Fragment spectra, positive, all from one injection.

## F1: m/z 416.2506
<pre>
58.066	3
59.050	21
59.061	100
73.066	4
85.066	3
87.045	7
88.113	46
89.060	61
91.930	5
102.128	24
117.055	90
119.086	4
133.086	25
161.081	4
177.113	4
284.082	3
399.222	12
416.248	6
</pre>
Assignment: Tentative composition C21H35N3NaO4+. This ion alone may not settle the call. Estimated probability 0.58. Elutes at 1.8 min.

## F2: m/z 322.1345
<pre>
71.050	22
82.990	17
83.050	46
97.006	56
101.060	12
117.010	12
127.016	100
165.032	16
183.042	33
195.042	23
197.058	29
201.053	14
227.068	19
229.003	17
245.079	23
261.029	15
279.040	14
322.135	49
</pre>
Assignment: Not annotated. Elutes at 1.7 min.

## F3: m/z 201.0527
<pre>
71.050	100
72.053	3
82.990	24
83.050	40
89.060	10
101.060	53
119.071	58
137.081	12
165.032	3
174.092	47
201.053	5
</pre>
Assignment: [M+H]+ of C5H13O6P, probably OCC(CO)(CO)COP(O)O. Estimated probability 0.72. Elutes at 1.6 min.
Possible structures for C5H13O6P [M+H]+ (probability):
0.72 OCC(CO)(CO)COP(O)O
0.28 other

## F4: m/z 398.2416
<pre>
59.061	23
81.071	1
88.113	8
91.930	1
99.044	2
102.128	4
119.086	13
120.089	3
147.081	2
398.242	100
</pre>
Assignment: Tentative composition C21H33N3NaO3+. This ion alone may not settle the call. Estimated probability 0.60. Elutes at 2.0 min.

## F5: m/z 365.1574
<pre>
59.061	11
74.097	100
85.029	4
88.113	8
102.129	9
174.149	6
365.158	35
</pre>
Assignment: Tentative composition C14H30KO8+. This ion alone may not settle the call. Much of the strong signal is not assigned to this ion. Elutes at 1.8 min.

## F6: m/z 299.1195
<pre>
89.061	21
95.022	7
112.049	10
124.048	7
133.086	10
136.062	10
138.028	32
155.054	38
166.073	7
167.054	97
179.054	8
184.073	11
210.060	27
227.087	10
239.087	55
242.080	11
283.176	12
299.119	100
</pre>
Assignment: Fragments: 239.087 C6H12N6NaO3+, 138.028 C3H5N3NaO2+. Likely formula C7H16N8O4 ([M+Na]+, ion C7H16N8NaO4+). Estimated probability 0.71. Elutes at 1.6 min.
Possible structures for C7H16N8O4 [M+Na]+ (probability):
0.41 Trimethylenetetraurea, NC(=O)NCNC(=O)NCNC(=O)NCNC(N)=O
0.59 other

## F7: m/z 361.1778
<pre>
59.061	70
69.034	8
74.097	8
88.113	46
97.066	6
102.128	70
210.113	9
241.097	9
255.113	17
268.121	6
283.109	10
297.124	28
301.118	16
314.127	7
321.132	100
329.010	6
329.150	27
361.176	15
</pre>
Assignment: The ion is C22H26NaO3+. This ion alone may not settle the call. Much of the strong signal is not assigned to this ion. Elutes at 1.9 min.

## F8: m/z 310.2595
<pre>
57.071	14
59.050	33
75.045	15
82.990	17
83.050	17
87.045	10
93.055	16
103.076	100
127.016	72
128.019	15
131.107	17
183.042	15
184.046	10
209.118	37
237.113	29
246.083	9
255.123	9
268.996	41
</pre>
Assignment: The ion is C15H36NO5+. This scan alone may not settle the call. Much of the strong signal is not assigned to this ion. Elutes at 1.5 min.

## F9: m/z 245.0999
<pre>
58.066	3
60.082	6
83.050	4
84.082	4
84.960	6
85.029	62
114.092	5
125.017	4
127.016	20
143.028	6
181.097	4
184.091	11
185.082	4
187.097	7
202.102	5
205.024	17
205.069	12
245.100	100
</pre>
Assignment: Small ions: 84.082 C5H10N+, 60.082 C3H10N+. Elutes at 1.7 min.

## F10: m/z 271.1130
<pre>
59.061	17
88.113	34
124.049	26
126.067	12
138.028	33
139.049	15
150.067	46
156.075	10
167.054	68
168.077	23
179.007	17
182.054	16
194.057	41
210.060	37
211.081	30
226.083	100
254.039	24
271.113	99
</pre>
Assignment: Small ions: 88.113 C5H14N+, 59.061 C2H7N2+. Elutes at 1.7 min.

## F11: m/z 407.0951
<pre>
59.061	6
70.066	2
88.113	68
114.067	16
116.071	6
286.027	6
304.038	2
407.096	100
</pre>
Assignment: The ion is C14H24KO11+. This ion alone may not settle the call. Elutes at 1.6 min.

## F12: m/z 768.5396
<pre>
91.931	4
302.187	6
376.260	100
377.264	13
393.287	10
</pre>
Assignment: [2M+NH4]+ of C21H33N3O3; best candidate, uncertain: CC(C)(C)C(=O)Nc1cc(NC(=O)C(C)(C)C)cc(NC(=O)C(C)(C)C)c1. Likely class: Benzene and substituted derivatives. This ion alone may not settle the call. Estimated probability 0.59. Elutes at 2.0 min.

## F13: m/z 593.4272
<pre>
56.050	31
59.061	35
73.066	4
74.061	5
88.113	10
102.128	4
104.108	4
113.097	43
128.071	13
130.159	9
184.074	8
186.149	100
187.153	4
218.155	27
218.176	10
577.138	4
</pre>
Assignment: Small ions: 130.159 C8H20N+, 88.113 C5H14N+, 59.061 C2H7N2+, 56.050 C3H6N+. Elutes at 2.1 min.

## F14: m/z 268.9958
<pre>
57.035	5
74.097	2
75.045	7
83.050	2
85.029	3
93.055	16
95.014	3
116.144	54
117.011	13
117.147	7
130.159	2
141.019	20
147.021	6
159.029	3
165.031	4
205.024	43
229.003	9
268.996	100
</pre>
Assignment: The ion is C5H12NaO7P2+. This ion alone may not settle the call. Elutes at 1.5 min.

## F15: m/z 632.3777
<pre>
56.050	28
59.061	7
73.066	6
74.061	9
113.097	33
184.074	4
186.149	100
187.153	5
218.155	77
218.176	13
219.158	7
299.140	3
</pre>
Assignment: Small ions: 74.061 C3H8NO+, 59.061 C2H7N2+, 56.050 C3H6N+. Elutes at 2.1 min.

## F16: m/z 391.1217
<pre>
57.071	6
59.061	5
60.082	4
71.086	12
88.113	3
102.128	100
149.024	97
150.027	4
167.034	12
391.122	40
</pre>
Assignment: Likely formula C14H24O11 ([M+Na]+, ion C14H24NaO11+). This ion alone may not settle the call. Estimated probability 0.92. Elutes at 1.8 min.

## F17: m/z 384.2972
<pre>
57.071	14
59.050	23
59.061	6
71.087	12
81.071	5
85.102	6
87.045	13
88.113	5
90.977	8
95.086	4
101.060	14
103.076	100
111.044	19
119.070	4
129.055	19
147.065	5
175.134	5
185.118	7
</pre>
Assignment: Tentative composition C18H42NO7+. Estimated probability 0.53. Elutes at 0.9 min.
Possible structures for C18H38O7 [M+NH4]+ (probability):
0.04 COCCOCC(COCCOC)(COCCOC)COC(C)(C)C
0.04 CCCCOCCOCCOCOCOCCOCCOCCCC (in silico)
0.04 CCCCCOCCOCCOCCOCCOCCOCCOC
0.88 other

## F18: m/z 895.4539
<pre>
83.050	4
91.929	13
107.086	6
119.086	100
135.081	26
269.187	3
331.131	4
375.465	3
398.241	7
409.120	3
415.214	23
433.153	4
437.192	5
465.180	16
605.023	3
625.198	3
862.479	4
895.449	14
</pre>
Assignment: Small ions: 119.086 C9H11+, 107.086 C8H11+. Elutes at 2.1 min.

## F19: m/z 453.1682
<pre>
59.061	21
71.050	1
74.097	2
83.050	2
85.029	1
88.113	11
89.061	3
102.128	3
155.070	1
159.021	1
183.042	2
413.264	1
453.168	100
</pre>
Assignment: Small ions: 102.128 C6H16N+, 89.061 C4H9O2+, 88.113 C5H14N+, 74.097 C4H12N+, 59.061 C2H7N2+. Elutes at 2.0 min.

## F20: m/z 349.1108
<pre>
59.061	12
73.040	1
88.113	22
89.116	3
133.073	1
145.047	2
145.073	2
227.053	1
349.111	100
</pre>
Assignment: The ion is C12H22NaO10+. This ion alone may not settle the call. Elutes at 1.6 min.

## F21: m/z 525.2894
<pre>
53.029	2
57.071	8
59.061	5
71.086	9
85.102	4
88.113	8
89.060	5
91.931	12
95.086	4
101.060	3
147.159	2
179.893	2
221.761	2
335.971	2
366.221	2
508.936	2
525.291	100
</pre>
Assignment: Tentative composition C22H46NaO12+. This ion alone may not settle the call. Elutes at 1.8 min.

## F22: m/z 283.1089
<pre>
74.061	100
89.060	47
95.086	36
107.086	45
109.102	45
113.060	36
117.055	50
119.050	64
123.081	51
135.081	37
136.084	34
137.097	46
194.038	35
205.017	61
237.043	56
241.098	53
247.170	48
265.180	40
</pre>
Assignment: Likely formula C16H14N2O3 ([M+H]+, ion C16H15N2O3+). This scan alone may not settle the call. Estimated probability 0.75. Elutes at 1.9 min.

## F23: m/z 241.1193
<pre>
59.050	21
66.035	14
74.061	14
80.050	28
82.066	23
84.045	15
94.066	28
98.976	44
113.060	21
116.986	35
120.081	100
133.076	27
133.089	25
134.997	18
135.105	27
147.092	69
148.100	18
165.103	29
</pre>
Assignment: Small ions: 133.076 C8H9N2+, 120.081 C8H10N+, 94.066 C6H8N+, 84.045 C4H6NO+, 82.066 C5H8N+, 80.050 C5H6N+, 74.061 C3H8NO+, 59.050 C3H7O+. Commonly read as 120.081 (phenylalanine immonium), 84.045 (glutamate or glutamine fragment), though other structures fit. Elutes at 1.9 min.

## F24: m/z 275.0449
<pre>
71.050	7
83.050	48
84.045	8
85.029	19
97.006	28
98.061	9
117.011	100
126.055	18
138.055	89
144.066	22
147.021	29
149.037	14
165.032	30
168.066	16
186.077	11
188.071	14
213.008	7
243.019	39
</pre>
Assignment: Neutral losses: CH4O to 243.019. Tentative composition C7H17O7P2+. This ion alone may not settle the call. Estimated probability 0.89. Elutes at 1.7 min.

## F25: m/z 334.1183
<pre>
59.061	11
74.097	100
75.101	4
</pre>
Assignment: Small ions: 74.097 C4H12N+, 59.061 C2H7N2+. Candidate ion formulas, none certain: C19H16N3O3+ 0.59. The first would be C19H15N3O3 as [M+H]+. Elutes at 1.7 min.

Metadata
Species: Homo sapiens
Acquired on: Q-Exactive
Preparation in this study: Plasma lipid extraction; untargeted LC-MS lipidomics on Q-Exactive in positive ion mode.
Method: positive mode LC-MS, Q-Exactive
Clinical group: normal control
Material: plasma
Title: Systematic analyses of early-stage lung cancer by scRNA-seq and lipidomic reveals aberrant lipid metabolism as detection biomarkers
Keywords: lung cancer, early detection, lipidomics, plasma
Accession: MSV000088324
